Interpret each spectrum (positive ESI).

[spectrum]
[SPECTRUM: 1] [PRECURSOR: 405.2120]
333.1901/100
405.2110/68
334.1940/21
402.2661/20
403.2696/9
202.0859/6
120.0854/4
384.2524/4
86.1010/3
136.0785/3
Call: C17H34NaO9+; most likely C17H34O9 as [M+Na]+. No structure assigned. Retention time: 226 s.
Candidates for C17H34O9 [M+Na]+, with the chance of each: 24% CCOCCOCCOCCOCCOCCOCCOCCC(=O)O; 76% none of these

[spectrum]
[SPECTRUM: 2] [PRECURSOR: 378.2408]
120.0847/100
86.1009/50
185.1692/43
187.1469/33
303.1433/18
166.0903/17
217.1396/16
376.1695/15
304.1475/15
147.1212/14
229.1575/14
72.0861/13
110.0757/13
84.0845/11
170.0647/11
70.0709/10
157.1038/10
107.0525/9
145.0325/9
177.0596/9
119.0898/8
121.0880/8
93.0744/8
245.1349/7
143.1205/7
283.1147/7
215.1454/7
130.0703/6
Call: Best ion formula, uncertain: C20H32N3O4+. Some main peaks are unassigned, so the spectrum may be mixed. Retention time: 220 s.

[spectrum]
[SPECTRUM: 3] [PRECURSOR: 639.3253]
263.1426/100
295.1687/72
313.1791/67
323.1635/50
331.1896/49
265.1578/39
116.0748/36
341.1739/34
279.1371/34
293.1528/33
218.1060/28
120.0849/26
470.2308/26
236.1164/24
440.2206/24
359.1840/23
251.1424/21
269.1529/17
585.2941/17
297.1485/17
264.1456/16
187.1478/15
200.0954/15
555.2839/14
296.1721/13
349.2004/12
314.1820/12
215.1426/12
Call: Best ion formula, uncertain: C30H47N4O11+. Retention time: 215 s.
Candidates for C30H46N4O11 [M+H]+, with the chance of each: 14% CC(C)CC(NC(=O)C(NCC(=O)C(O)C(O)C(O)CO)C(C)O)C(=O)NC(Cc1ccccc1)C(=O)N1CCCC1C(=O)O (in silico); 86% none of these
Peaks: m/z 187.1478 C14H19+; m/z 251.1424 C13H19N2O3+; m/z 265.1578 C14H21N2O3+; m/z 269.1529 C13H21N2O4+; m/z 279.1371 C14H19N2O4+; m/z 293.1528 C15H21N2O4+; m/z 331.1896 C15H27N2O6+; m/z 341.1739 C16H25N2O6+; m/z 359.1840 C16H27N2O7+; m/z 585.2941 C30H41N4O8+ (3 H2O lost)

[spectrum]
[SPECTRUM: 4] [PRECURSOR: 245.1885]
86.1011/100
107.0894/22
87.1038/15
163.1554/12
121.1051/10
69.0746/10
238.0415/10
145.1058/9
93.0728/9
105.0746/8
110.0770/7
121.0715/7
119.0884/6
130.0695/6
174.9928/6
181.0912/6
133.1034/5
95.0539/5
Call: Best ion formula, uncertain: C12H25N2O3+. Possibly formed in the source. Some main peaks are unassigned, so the spectrum may be mixed. Retention time: 218 s.

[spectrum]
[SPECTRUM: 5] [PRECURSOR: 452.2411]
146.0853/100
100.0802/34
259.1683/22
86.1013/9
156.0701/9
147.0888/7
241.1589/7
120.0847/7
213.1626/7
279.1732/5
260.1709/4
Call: C22H34N3O7+; most likely C22H33N3O7 as [M+H]+. No structure assigned. Class: Carboxylic acids and derivatives. Retention time: 216 s.
Peaks: m/z 213.1626 C11H21N2O2+; m/z 259.1683 C12H23N2O4+; m/z 279.1732 C15H23N2O3+

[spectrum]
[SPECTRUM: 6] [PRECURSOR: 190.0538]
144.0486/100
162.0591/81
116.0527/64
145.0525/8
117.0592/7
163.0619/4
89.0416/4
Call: Reads as metal adduct ion. Retention time: 220 s.

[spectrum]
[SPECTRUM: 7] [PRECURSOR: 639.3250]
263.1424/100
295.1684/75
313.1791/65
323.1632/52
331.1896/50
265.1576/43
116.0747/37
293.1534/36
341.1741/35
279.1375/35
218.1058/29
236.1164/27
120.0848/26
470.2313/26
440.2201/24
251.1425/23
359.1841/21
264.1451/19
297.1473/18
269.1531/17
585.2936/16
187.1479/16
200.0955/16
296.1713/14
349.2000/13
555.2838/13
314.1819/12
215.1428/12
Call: Best ion formula, uncertain: C30H47N4O11+. Retention time: 217 s.
Candidates for C30H46N4O11 [M+H]+, with the chance of each: 14% CC(C)CC(NC(=O)C(NCC(=O)C(O)C(O)C(O)CO)C(C)O)C(=O)NC(Cc1ccccc1)C(=O)N1CCCC1C(=O)O (in silico); 86% none of these
Peaks: m/z 187.1479 C14H19+; m/z 263.1424 C14H19N2O3+; m/z 265.1576 C14H21N2O3+; m/z 295.1684 C15H23N2O4+; m/z 297.1473 C14H21N2O5+; m/z 323.1632 C16H23N2O5+; m/z 359.1841 C16H27N2O7+; m/z 585.2936 C30H41N4O8+ (3 H2O lost)

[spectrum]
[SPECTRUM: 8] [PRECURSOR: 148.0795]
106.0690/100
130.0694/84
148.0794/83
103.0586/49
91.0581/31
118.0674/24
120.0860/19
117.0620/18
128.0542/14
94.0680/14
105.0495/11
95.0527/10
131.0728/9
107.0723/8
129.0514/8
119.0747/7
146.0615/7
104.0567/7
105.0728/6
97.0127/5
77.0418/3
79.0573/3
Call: C6H14NOS+; most likely C6H13NOS as [M+H]+. No structure assigned. A better scan would help confirm this. Retention time: 215 s.
Peaks: m/z 91.0581 C4H11S+ (C2H3NO lost); m/z 103.0586 C5H11S+ (CH3NO lost); m/z 105.0728 C5H13S+ (HNCO lost); m/z 106.0690 C4H12NS+ (C2H2O lost); m/z 120.0860 C5H14NS+ (CO lost); m/z 130.0694 C6H12NS+ (H2O lost); m/z 148.0794 C6H14NOS+ precursor

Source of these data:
Organism or sample type: Mus musculus
Instrument: impact
Study design: Fecal metabolomics of mice infected with Trypanosoma cruzi (Chagas disease model) compared with uninfected mice. Feces were collected repeatedly from before infection up to 90 days post-infection.
This injection: infection phase: post; method: LC-MS C18 positive ESI, maXis Impact; health: Chagas disease (infected); extract: 50% methanol; latitude and longitude as deposited: 32.84 N, 117.26 W; treatment: Trypanosoma cruzi infection (CL+Luc); material: feces; time: day 17 post-infection
Tags: Chagas, fecal, Trypanosoma cruzi
Repository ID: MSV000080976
